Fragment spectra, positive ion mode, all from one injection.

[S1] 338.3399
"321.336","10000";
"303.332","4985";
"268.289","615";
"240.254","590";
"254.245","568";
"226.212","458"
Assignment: Tentative composition C22H44NO+. It comes off at 35.0 min.

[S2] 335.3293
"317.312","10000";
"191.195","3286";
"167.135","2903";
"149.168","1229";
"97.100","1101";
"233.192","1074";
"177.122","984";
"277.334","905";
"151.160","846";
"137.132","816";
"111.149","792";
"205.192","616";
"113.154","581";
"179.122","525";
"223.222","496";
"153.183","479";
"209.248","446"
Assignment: The ion is C23H43O+. This scan alone may not settle the call. Much of the strong signal is not assigned to this ion. It comes off at 35.0 min.

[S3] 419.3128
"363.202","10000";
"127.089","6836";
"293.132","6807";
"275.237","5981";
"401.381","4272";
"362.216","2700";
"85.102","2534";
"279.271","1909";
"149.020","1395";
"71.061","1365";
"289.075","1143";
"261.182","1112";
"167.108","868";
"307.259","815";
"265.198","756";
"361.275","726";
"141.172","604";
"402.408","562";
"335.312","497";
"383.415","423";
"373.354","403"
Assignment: Tentative composition C26H43O4+. This scan alone may not settle the call. Much of the strong signal is not assigned to this ion. It comes off at 35.0 min.

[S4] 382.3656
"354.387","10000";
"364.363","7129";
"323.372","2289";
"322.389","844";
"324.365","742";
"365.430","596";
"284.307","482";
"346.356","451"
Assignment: The ion is C24H48NO2+. This scan alone may not settle the call. Much of the strong signal is not assigned to this ion. It comes off at 35.1 min.

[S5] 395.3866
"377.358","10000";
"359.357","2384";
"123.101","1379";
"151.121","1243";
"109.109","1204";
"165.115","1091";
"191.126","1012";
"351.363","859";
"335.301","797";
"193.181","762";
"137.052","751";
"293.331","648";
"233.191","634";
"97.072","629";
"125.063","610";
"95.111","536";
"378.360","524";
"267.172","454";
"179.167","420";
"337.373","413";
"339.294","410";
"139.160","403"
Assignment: The ion is C26H51O2+. This scan alone may not settle the call. Much of the strong signal is not assigned to this ion. It comes off at 35.1 min.

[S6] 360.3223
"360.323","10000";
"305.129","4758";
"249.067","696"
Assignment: The ion is C22H43NNaO+. Another ion of the same compound would help confirm this. It comes off at 35.2 min.

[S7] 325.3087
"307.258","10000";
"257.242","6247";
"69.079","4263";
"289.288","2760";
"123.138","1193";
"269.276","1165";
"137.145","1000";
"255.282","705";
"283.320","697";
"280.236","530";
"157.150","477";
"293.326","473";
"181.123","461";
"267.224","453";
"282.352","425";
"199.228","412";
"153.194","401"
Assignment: The ion is C21H41O2+. This scan alone may not settle the call. It comes off at 35.4 min.

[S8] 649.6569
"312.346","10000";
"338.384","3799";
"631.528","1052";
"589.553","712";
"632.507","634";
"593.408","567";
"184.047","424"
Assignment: Tentative composition C42H85N2O2+. This scan alone may not settle the call. Much of the strong signal is not assigned to this ion. It comes off at 35.5 min.

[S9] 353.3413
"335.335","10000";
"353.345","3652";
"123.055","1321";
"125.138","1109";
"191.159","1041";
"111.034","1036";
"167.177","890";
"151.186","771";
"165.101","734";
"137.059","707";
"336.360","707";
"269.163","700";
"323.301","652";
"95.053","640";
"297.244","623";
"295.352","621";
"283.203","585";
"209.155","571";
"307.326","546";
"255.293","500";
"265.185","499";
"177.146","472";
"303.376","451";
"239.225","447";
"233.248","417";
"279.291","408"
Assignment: The ion is C23H45O2+. This scan alone may not settle the call. It comes off at 35.5 min.

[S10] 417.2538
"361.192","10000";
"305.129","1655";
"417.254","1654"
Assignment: C25H38O3P+; most likely C25H37O3P as [M+H]+. No structure assigned. Class: Benzene and substituted derivatives. This scan alone may not settle the call. It comes off at 35.6 min.
Possible structures for C25H37O3P [M+H]+ (probability): CC(C)(C)c1ccc(OP(C)(=O)Oc2ccc(C(C)(C)C)cc2C(C)(C)C)cc1 (in silico) 6% | Cc1ccc(OP(O)Oc2ccc(C(C)(C)C)cc2C(C)(C)C)c(C(C)(C)C)c1 4% | Cc1cc(C(C)(C)C)ccc1OP(O)Oc1ccc(C(C)(C)C)cc1C(C)(C)C 3% | none of these 87%
Assigned peaks: 417.254 = precursor | 361.192 = C21H30O3P+ loss of C4H8 | 305.129 = C17H22O3P+ loss of C8H16

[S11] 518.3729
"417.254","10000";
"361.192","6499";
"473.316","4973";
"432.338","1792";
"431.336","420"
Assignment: Formula candidates: C31H53NO3P+, score 0.49. Mass differences fit C2H7N to 473.316. It comes off at 35.7 min.

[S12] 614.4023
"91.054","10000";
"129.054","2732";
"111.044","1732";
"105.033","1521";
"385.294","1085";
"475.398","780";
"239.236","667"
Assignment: C36H56NO7+; most likely C36H52O7 as [M+NH4]+. No structure assigned. It comes off at 35.9 min.
Possible structures for C36H52O7 [M+NH4]+ (probability): CCCCCCCCCCCCCCCC(=O)OCC(O)C1OC(c2ccccc2)OC2COC(c3ccccc3)OC21 18% | CC(C)CCCCCCCCCCCCC(=O)OCC(O)C1OC(c2ccccc2)OC2COC(c3ccccc3)OC21 10% | none of these 72%
Assigned peaks: 385.294 = C22H41O5+ | 239.236 = C16H31O+ | 129.054 = C6H9O3+ | 111.044 = C6H7O2+ | 105.033 = C7H5O+ | 91.054 = C7H7+

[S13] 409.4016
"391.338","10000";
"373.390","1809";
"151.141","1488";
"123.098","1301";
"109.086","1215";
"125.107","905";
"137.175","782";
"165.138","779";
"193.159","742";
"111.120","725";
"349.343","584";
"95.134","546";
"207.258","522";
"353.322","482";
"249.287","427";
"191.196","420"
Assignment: The ion is C27H53O2+. This scan alone may not settle the call. Much of the strong signal is not assigned to this ion. It comes off at 35.9 min.

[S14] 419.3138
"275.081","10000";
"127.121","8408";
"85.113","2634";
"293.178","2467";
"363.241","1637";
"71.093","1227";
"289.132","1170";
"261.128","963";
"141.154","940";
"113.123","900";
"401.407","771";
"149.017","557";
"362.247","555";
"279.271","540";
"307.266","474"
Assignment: Tentative composition C26H43O4+. This scan alone may not settle the call. Much of the strong signal is not assigned to this ion. It comes off at 36.0 min.

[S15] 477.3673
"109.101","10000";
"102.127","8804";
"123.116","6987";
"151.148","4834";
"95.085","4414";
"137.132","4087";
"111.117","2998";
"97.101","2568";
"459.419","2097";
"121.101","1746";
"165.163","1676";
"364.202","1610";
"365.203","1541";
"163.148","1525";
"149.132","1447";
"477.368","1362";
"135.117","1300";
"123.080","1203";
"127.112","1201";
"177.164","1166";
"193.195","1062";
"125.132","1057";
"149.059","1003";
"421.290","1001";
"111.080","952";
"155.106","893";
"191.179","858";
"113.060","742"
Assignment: Formula candidates: C28H49N2O4+, score 0.56. Top candidate: [M+H]+ of C28H48N2O4. If C28H49N2O4+: fragment formulas: 193.195 C14H25+, 191.179 C14H23+, 165.163 C12H21+, 163.148 C12H19+, 155.106 C9H15O2+, 151.148 C11H19+, 149.132 C11H17+, 149.059 C9H9O2+, 137.132 C10H17+, 135.117 C10H15+, 127.112 C8H15O+, 125.132 C9H17+, 123.116 C9H15+, 123.080 C8H11O+, 121.101 C9H13+, 113.060 C6H9O2+, 111.117 C8H15+, 111.080 C7H11O+, 109.101 C8H13+, 102.127 C6H16N+, 97.101 C7H13+, 95.085 C7H11+. It comes off at 36.1 min.

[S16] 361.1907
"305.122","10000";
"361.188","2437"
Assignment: Tentative composition C21H30O3P+. This scan alone may not settle the call. Much of the strong signal is not assigned to this ion. It comes off at 36.2 min.

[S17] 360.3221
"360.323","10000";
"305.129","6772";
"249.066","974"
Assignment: The ion is C22H43NNaO+. Another ion of the same compound would help confirm this. It comes off at 36.2 min.

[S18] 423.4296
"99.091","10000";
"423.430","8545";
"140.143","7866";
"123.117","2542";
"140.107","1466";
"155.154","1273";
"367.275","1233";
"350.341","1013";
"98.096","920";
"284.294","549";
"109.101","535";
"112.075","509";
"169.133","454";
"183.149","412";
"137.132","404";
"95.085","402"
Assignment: Tentatively N-(2,2,6,6-tetramethylpiperidin-4-yl)octadecanamide, CCCCCCCCCCCCCCCCCC(=O)NC1CC(C)(C)NC(C)(C)C1 or a related isomer (C27H54N2O, [M+H]+). It comes off at 36.3 min.
Possible structures for C27H54N2O [M+H]+ (probability): N-(2,2,6,6-tetramethylpiperidin-4-yl)octadecanamide, CCCCCCCCCCCCCCCCCC(=O)NC1CC(C)(C)NC(C)(C)C1 65% | none of these 35%
Assigned peaks: 423.430 = precursor | 350.341 = C23H44NO+ loss of C4H11N | 284.294 = C18H38NO+ loss of C9H17N | 183.149 = C10H19N2O+ | 169.133 = C9H17N2O+ | 155.154 = C9H19N2+ | 140.143 = C9H18N+ | 140.107 = C8H14NO+ | 137.132 = C10H17+ | 123.117 = C9H15+ | 112.075 = C6H10NO+ | 109.101 = C8H13+ | 99.091 = C5H11N2+ | 98.096 = C6H12N+ | 95.085 = C7H11+

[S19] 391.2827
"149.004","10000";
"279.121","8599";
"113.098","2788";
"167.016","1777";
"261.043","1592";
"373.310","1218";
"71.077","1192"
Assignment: Tentative composition C24H39O4+. This scan alone may not settle the call. Much of the strong signal is not assigned to this ion. It comes off at 36.3 min.

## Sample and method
Sample origin: Homo sapiens
Instrument: LTQ Orbitrap Velos
Preparation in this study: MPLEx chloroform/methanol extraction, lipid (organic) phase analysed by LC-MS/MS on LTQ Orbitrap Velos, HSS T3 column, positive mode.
This injection: method: lipidomics, positive mode, HSS T3 column, LTQ Orbitrap Velos; extract: MPLEx chloroform phase (lipids); treatment: mock infection; time: 12 h; material: primary human microvascular endothelial cells
Title: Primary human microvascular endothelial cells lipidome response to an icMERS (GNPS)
